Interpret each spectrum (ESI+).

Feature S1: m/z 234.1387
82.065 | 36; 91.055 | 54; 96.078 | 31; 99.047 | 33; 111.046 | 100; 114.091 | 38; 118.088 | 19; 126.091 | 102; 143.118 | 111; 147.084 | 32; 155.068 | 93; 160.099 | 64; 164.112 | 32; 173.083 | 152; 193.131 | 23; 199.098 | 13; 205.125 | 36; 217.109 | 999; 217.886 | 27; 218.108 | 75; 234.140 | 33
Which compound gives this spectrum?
No confident match or formula. It comes off at 2.7 min.

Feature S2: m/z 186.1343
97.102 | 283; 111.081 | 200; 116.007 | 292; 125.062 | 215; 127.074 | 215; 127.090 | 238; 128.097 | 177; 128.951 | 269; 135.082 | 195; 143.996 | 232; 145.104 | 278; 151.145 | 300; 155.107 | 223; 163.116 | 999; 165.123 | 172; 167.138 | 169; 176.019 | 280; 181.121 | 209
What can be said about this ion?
No confident match or formula. It comes off at 3.8 min.

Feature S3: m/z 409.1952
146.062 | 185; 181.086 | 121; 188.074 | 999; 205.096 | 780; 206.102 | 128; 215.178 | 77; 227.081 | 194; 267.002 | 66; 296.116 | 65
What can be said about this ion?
Composition C22H25N4O4+; not identified further. Confidence 0.99. It comes off at 1.1 min.
Fragment ions: 227.081 = C13H11N2O2+; 181.086 = C10H13O3+; 146.062 = C9H8NO+
Ranked candidates for C11H12N2O2 [2M+H]+: Tryptophan, NC(Cc1c[nH]c2ccccc12)C(=O)O (0.30); other (0.70)

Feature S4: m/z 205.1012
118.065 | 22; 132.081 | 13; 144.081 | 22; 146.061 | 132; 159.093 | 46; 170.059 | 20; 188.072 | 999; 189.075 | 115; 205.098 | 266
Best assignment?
[M+H]+ of C11H12N2O2, probably Tryptophan, NC(Cc1c[nH]c2ccccc12)C(=O)O. Confidence 0.83. It comes off at 0.9 min.
Fragment ions: 205.098 = precursor; 188.072 = C11H10NO2+ (NH3 lost); 159.093 = C10H11N2+ tryptophan immonium; 146.061 = C9H8NO+ (C2H5NO lost)
Ranked candidates for C11H12N2O2 [M+H]+: Tryptophan, NC(Cc1c[nH]c2ccccc12)C(=O)O (0.83); other (0.17)

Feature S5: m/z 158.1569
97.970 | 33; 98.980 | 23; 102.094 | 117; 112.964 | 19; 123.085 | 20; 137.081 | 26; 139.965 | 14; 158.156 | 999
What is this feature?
Ion formula probably C9H20NO+. This scan alone may not settle the call. It comes off at 4.3 min.

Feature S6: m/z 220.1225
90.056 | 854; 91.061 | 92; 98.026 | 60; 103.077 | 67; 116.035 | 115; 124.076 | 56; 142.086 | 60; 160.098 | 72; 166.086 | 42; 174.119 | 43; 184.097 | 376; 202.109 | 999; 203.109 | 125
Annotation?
Tentatively pantothenic acid, CC(C)(CO)C(O)C(=O)NCCC(=O)O or a related isomer (C9H17NO5, [M+H]+). Confidence 0.56. It comes off at 0.8 min.
Fragment ions: 202.109 = C9H16NO4+ (H2O lost); 184.097 = C9H14NO3+ (2 H2O lost); 166.086 = C9H12NO2+ (3 H2O lost); 160.098 = C7H14NO3+ (C2H4O2 lost); 142.086 = C7H12NO2+ (C2H6O3 lost); 124.076 = C7H10NO+ (C2H8O4 lost); 116.035 = C4H6NO3+; 103.077 = C5H11O2+; 98.026 = C4H4NO2+; 90.056 = C3H8NO2+
Ranked candidates for C9H17NO5 [M+H]+: pantothenic acid, CC(C)(CO)C(O)C(=O)NCCC(=O)O (0.27); other (0.73)

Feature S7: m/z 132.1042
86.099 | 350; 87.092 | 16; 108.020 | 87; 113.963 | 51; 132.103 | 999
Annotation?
Composition C6H14NO2+; not identified further. This scan alone may not settle the call. It comes off at 1.6 min.

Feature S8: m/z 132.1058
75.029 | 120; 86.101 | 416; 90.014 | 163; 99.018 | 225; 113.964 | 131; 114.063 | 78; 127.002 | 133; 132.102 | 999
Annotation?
Ion formula probably C6H14NO2+. It comes off at 3.7 min.

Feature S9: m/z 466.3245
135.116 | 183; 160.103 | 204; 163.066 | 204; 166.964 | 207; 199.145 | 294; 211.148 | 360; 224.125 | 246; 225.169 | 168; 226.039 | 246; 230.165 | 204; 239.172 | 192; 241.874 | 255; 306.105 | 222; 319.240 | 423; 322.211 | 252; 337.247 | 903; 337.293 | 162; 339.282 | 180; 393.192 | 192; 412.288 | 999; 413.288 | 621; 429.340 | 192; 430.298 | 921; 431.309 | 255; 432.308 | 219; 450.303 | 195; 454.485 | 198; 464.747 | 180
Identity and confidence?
Composition C26H44NO6+; not identified further. This scan alone may not settle the call. Confidence 0.93. It comes off at 4.2 min.
Fragment ions: 430.298 = C26H40NO4+ (2 H2O lost); 413.288 = C23H41O6+ (C3H3N lost); 412.288 = C26H38NO3+ (3 H2O lost); 337.293 = C25H37+; 211.148 = C16H19+; 135.116 = C10H15+
Ranked candidates for C26H43NO6 [M+H]+: CC(CCC(=O)NCC(=O)O)C1CCC2C3CC(O)C4C(O)CCCC4(C)C3CC(O)C12C (0.04); glycohyocholic acid, CC(CCC(=O)NCC(=O)O)C1CCC2C3C(O)C(O)C4CC(O)CCC4(C)C3CCC12C (0.03); CC(CCC(=O)NCC(=O)O)C1CCC2C3(O)CCC4CC(O)CCC4(C)C3CC(O)C12C (0.03); other (0.90)

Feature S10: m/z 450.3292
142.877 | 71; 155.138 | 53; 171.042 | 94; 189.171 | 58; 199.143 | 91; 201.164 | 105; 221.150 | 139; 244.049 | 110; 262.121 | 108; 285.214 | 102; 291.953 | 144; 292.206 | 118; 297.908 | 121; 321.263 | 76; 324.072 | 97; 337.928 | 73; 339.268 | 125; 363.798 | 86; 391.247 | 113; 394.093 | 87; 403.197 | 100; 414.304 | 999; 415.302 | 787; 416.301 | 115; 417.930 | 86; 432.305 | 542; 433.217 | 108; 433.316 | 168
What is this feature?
Composition C26H44NO5+; not identified further. This scan alone may not settle the call. Some main peaks are unassigned, so the spectrum may be mixed. It comes off at 4.7 min.

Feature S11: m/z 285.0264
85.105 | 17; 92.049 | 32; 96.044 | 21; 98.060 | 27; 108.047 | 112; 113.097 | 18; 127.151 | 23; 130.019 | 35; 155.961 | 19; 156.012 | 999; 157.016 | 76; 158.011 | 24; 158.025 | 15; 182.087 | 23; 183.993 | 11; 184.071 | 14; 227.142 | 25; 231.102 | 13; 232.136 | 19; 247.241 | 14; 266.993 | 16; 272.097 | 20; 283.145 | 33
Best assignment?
[M+H]+ of C10H9ClN4O2S, probably Sulfachloropyridazine, Nc1ccc(S(=O)(=O)Nc2ccc(Cl)nn2)cc1. Confidence 0.88. It comes off at 2.6 min.
Fragment ions: 156.012 = C6H6NO2S+
Ranked candidates for C10H9ClN4O2S [M+H]+: Sulfachloropyridazine, Nc1ccc(S(=O)(=O)Nc2ccc(Cl)nn2)cc1 (0.88); Sulfaclozine, Nc1ccc(S(=O)(=O)Nc2cncc(Cl)n2)cc1 (0.04); other (0.08)

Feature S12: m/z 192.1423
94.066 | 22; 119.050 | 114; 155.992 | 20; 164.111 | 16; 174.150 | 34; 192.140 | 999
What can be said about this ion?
Neutral losses: C2H4 to 164.111. It comes off at 4.1 min.

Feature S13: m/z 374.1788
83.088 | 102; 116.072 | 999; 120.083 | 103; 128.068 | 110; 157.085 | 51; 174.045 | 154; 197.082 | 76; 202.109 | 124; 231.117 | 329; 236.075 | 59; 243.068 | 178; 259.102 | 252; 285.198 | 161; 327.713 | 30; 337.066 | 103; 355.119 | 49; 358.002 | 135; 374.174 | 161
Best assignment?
By mass alone: 116.072 C5H10NO2+, 83.088 C6H11+. It comes off at 2.9 min.

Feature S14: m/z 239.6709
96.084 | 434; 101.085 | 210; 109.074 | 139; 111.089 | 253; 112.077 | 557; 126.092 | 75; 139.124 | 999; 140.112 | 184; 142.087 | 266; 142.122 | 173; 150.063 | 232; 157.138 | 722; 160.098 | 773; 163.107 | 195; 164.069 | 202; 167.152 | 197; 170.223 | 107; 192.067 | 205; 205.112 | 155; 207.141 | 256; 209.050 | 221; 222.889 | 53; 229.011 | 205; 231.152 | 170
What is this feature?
No confident match or formula. It comes off at 2.1 min.

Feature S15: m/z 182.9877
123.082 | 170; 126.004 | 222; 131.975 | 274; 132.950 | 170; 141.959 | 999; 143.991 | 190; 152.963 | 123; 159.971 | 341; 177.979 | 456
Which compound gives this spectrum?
Likely inorganic or metal-containing ion. This scan alone may not settle the call. Confidence 0.75. It comes off at 1.4 min.

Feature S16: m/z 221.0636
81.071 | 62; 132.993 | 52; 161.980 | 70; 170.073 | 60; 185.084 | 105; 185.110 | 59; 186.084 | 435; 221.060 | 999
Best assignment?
Reads as calcium adduct ion (CaC9H13N2O2+). This scan alone may not settle the call. Confidence 0.70. It comes off at 1.2 min.

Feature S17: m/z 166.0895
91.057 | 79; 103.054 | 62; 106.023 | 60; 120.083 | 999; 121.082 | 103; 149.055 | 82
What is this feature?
Neutral losses: CH2O2 to 120.083. Tentative formulas, best first: C6H16NO2S+ (score 0.37, explains 54%). It comes off at 0.8 min.

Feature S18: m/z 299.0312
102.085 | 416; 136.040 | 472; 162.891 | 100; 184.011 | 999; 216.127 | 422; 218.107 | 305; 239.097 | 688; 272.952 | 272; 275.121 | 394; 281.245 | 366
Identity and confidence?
Ion formula probably C10H11N4O3S2+. This scan alone may not settle the call. It comes off at 2.6 min.

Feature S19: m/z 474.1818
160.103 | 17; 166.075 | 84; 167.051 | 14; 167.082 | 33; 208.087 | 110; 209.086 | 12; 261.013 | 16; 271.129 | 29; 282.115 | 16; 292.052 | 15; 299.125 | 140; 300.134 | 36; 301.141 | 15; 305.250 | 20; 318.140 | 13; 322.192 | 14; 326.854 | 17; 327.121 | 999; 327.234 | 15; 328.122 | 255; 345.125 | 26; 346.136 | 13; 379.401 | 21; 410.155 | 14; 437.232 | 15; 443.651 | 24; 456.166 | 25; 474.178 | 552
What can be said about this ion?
[M+H]+ of C20H23N7O7; best candidate, uncertain: Folinic acid, Nc1nc(=O)c2c([nH]1)NCC(CNc1ccc(C(=O)NC(CCC(=O)O)C(=O)O)cc1)N2C=O. Confidence 0.54. It comes off at 2.1 min.
Fragment ions: 474.178 = precursor; 208.087 = C13H10N3+
Ranked candidates for C20H23N7O7 [M+H]+: Folinic acid, Nc1nc(=O)c2c([nH]1)NCC(CNc1ccc(C(=O)NC(CCC(=O)O)C(=O)O)cc1)N2C=O (0.54); CN1C(=O)c2nc(N)nc(=O)n2CC1CNc1ccc(C(=O)NC(CCC(=O)O)C(=O)O)cc1 (0.13); Nc1nc(O)c2c(n1)NC(CNc1ccc(C(=O)NC(CCC(=O)O)C(=O)O)cc1)CN2C=O (0.07); Nc1nc2c(c(=O)n1C=O)NC(CNc1ccc(C(=O)NC(CCC(=O)O)C(=O)O)cc1)CN2 (0.04); 10-Formyltetrahydrofolate, Nc1nc2c(c(=O)[nH]1)NC(CN(C=O)c1ccc(C(=O)NC(CCC(=O)O)C(=O)O)cc1)CN2 (0.04); other (0.18)

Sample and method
Sample origin: Homo sapiens
MS platform: maXis
Preparation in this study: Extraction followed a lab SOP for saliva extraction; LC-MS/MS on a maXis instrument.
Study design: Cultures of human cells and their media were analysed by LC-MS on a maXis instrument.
Method: maXis
Material: cell culture
Data set: Human cell cultures
Tags: cell cultures, media
Accession: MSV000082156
